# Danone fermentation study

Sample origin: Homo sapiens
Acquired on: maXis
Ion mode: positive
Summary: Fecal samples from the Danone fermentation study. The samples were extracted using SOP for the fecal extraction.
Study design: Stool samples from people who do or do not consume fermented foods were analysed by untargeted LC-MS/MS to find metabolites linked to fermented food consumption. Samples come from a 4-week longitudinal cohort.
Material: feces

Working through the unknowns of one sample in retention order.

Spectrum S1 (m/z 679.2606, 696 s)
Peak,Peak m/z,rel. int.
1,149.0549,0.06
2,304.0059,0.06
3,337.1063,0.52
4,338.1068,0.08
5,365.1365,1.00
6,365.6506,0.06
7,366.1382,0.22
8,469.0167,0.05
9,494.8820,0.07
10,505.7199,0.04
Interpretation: Candidate ion formulas, none certain: C33H43O15+ (49% of fragment height).

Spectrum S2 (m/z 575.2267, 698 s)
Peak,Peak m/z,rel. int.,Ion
1,105.0385,0.06,
2,261.1103,0.30,
3,315.2728,0.08,
4,329.8135,0.06,
5,337.0482,0.07,
6,337.1033,1.00,C18H18NaO5+
7,338.1093,0.13,
8,365.1369,0.52,
9,366.1324,0.11,C18H22O8+•
10,555.2620,0.07,
Interpretation: Tentative composition C31H36NaO9+. This scan alone may not settle the call.

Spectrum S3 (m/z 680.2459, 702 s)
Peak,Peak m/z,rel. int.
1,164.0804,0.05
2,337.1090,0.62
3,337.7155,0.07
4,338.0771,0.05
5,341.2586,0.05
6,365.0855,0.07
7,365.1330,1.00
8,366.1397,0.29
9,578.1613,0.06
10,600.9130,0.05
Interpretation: Tentative composition C35H35N8O5S+. The selected precursor is its M+1 isotope peak.

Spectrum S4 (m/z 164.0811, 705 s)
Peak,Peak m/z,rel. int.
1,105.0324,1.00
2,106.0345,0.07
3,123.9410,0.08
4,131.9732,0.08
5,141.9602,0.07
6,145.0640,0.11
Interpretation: Candidate ion formulas, none certain: C8H10N3O+ (55% of fragment height).

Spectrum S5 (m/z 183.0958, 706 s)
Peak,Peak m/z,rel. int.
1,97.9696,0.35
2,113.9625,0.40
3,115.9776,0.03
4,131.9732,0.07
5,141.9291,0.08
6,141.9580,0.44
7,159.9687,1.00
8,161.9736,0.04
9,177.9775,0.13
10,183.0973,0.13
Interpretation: Reads as inorganic or metal-containing ion.

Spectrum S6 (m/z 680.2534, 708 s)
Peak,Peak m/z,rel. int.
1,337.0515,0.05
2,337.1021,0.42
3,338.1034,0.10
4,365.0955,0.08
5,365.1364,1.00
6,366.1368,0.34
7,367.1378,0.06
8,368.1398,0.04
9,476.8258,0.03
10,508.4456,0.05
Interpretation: Candidate ion formulas, none certain: C25H47NO18P+ (72% of fragment height).

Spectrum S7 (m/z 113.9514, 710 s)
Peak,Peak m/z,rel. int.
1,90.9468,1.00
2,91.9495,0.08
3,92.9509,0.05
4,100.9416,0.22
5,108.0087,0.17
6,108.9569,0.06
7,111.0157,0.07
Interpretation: Reads as iron adduct ion (FeCH2N2O+).

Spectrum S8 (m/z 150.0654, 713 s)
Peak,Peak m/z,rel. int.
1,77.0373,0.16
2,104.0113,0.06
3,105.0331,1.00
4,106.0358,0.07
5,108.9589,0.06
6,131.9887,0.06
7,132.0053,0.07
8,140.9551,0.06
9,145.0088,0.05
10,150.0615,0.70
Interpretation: Tentative composition C7H8N3O+. This scan alone may not settle the call.

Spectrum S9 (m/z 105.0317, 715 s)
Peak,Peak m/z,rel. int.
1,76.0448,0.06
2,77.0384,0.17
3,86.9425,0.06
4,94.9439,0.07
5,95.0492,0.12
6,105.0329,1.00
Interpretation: The ion is C7H5O+.

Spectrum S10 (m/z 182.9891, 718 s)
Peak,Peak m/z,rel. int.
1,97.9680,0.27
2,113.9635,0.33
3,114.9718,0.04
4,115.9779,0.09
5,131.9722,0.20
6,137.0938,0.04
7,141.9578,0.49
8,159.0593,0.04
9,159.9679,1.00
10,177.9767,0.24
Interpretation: Reads as inorganic or metal-containing ion.

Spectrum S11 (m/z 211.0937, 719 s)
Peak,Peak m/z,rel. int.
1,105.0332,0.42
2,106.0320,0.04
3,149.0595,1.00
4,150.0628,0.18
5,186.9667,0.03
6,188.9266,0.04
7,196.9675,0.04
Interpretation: Tentative composition C9H16NaO4+. This scan alone may not settle the call.

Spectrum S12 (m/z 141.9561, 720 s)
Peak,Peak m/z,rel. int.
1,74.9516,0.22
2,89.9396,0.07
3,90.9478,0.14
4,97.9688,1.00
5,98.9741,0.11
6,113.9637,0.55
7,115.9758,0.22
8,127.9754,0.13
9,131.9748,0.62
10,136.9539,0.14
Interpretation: Reads as inorganic or metal-containing ion.

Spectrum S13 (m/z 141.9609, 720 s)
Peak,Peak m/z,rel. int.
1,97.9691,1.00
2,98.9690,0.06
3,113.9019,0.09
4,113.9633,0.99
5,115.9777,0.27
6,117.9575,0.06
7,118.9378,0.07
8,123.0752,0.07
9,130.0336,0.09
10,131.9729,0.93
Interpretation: Reads as inorganic or metal-containing ion.

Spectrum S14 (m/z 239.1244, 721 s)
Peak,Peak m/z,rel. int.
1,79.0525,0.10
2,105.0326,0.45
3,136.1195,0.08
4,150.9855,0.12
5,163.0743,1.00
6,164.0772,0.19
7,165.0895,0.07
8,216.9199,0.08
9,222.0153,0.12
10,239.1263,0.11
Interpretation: Not annotated.

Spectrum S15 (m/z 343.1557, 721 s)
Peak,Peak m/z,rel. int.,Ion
1,105.0324,0.22,C7H5O+
2,163.0747,1.00,C10H11O2+
3,164.0789,0.10,
4,283.0281,0.03,
Interpretation: [M+H]+ of C20H22O5; probably Di(propylene glycol) dibenzoate, CC(COCC(C)OC(=O)c1ccccc1)OC(=O)c1ccccc1 or a near isomer. This scan alone may not settle the call.
Candidates for C20H22O5 [M+H]+, with the chance of each: Di(propylene glycol) dibenzoate, CC(COCC(C)OC(=O)c1ccccc1)OC(=O)c1ccccc1: 0.40 | 2-(2-benzoyloxypropoxy)propyl benzoate, CC(COC(=O)c1ccccc1)OCC(C)OC(=O)c1ccccc1: 0.09 | 3-(3-benzoyloxypropoxy)propyl benzoate, O=C(OCCCOCCCOC(=O)c1ccccc1)c1ccccc1: 0.08 | 2-(1-benzoyloxypropan-2-yloxy)propyl benzoate, CC(COC(=O)c1ccccc1)OC(C)COC(=O)c1ccccc1: 0.07 | other: 0.36

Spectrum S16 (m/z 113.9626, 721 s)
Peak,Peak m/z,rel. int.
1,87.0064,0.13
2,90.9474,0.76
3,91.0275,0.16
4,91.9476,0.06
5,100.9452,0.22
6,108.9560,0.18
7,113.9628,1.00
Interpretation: Reads as inorganic or metal-containing ion.

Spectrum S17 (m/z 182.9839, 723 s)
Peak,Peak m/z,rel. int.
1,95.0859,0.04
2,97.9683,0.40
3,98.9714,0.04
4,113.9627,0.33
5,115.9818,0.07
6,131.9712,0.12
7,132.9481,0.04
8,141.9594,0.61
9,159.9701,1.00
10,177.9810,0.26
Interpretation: Reads as inorganic or metal-containing ion.

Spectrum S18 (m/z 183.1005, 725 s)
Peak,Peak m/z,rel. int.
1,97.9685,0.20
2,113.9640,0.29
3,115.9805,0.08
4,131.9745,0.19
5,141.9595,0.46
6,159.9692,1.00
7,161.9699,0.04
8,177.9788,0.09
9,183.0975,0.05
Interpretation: Reads as inorganic or metal-containing ion.

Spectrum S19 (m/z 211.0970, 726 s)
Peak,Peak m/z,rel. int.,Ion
1,98.0612,0.03,
2,105.0329,0.51,C7H5O+ benzoyl
3,113.9706,0.04,
4,123.0435,0.05,C7H7O2+ (loss of C4H8O2)
5,140.0608,0.04,
6,149.0586,1.00,C9H9O2+ (loss of C2H6O2)
7,150.0649,0.15,
8,151.0653,0.04,
9,196.1257,0.05,
10,205.9274,0.04,
Interpretation: [M+H]+ of C11H14O4, probably 2-(2-Hydroxyethoxy)ethyl benzoate, O=C(OCCOCCO)c1ccccc1. Likely class: Benzene and substituted derivatives. This scan alone may not settle the call.
Candidates for C11H14O4 [M+H]+, with the chance of each: 2-(2-Hydroxyethoxy)ethyl benzoate, O=C(OCCOCCO)c1ccccc1: 0.73 | other: 0.27

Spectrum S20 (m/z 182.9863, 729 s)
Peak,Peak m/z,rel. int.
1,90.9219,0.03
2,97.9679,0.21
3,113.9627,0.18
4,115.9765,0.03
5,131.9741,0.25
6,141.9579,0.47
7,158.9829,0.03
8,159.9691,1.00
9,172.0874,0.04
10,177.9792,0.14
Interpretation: Reads as inorganic or metal-containing ion.

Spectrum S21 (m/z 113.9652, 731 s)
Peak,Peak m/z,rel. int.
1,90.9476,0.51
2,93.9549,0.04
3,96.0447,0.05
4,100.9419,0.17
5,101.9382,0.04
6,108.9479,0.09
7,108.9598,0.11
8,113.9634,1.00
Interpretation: Reads as iron adduct ion (FeC2H4NO+).

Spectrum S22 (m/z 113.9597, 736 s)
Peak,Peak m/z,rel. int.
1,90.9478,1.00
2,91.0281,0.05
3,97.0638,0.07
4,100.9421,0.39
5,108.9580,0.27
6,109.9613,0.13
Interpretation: Reads as inorganic or metal-containing ion.

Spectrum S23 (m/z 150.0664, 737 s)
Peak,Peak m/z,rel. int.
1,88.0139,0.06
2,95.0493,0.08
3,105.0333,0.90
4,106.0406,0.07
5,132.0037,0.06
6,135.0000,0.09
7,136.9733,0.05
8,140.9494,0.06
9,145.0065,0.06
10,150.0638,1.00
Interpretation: The ion is C7H8N3O+. This scan alone may not settle the call.

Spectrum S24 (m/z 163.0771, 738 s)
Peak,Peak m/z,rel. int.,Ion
1,77.0379,0.06,C6H5+ (loss of C4H6O2)
2,91.0558,0.06,
3,105.0014,0.12,
4,105.0326,0.74,C7H5O+ (loss of C3H6O)
5,125.0812,0.05,
6,135.9716,0.06,
7,139.9868,0.07,
8,163.0759,1.00,C10H11O2+ (precursor)
Interpretation: Ion C10H11O2+, likely [M+H]+ of C10H10O2; structure open.
Candidates for C10H10O2 [M+H]+, with the chance of each: Allyl benzoate, C=CCOC(=O)c1ccccc1: 0.08 | Benzoylacetone, CC(=O)CC(=O)c1ccccc1: 0.08 | 1-(7-methoxycyclohepta-1,3,4,6-tetraen-1-yl)ethanone, COC1=CC=C=CC=C1C(C)=O: 0.08 | [6-(2-methoxyethenyl)cyclohexa-2,4-dien-1-ylidene]methanone, COC=CC1C=CC=CC1=C=O: 0.05 | 1-hexa-1,3,5-triynoxybutan-2-ol, C#CC#CC#COCC(O)CC: 0.05 | other: 0.66

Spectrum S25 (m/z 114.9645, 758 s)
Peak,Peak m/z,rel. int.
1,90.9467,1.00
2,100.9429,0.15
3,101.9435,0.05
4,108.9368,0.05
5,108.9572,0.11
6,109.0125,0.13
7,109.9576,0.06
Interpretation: Reads as inorganic or metal-containing ion.

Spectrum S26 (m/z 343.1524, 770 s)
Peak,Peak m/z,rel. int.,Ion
1,105.0328,0.15,C7H5O+ benzoyl
2,163.0508,0.07,
3,163.0757,1.00,C10H11O2+
4,164.0803,0.13,
Interpretation: [M+H]+ of C20H22O5, probably Di(propylene glycol) dibenzoate, CC(COCC(C)OC(=O)c1ccccc1)OC(=O)c1ccccc1. This scan alone may not settle the call.
Candidates for C20H22O5 [M+H]+, with the chance of each: Di(propylene glycol) dibenzoate, CC(COCC(C)OC(=O)c1ccccc1)OC(=O)c1ccccc1: 0.71 | 2-(2-benzoyloxypropoxy)propyl benzoate, CC(COC(=O)c1ccccc1)OCC(C)OC(=O)c1ccccc1: 0.04 | other: 0.25

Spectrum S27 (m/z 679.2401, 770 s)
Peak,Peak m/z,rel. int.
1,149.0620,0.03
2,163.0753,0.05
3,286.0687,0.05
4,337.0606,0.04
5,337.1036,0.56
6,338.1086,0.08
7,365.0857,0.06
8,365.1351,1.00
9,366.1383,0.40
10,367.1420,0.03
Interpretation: Tentative composition C35H35N8O5S+. This scan alone may not settle the call.
Candidates for C35H34N8O5S [M+H]+, with the chance of each: [C-]#[N+]C(=Cc1cc2c(s1)-c1ccc(N(C)CCOC(=O)NCc3ccc(COc4nc(N)nc5nc[nH]c45)cc3)cc1C2(C)C)C(=O)OC: 0.19 | COC(=O)C(C#N)=Cc1cc2c(s1)-c1ccc(N(C)CCOC(=O)NCc3ccc(COc4nc(N)nc5nc[nH]c45)cc3)cc1C2(C)C: 0.07 | other: 0.74

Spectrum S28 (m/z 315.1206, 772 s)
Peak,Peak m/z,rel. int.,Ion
1,105.0339,0.12,C7H5O+
2,149.0594,1.00,C9H9O2+
3,150.0631,0.10,
Interpretation: [M+H]+ of C18H18O5; probably Diethylene glycol dibenzoate, O=C(OCCOCCOC(=O)c1ccccc1)c1ccccc1 or a near isomer.
Candidates for C18H18O5 [M+H]+, with the chance of each: Diethylene glycol dibenzoate, O=C(OCCOCCOC(=O)c1ccccc1)c1ccccc1: 0.42 | other: 0.58

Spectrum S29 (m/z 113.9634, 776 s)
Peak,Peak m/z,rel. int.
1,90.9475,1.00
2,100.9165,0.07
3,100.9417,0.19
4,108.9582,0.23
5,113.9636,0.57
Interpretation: Reads as iron adduct ion (FeC2H4NO+).
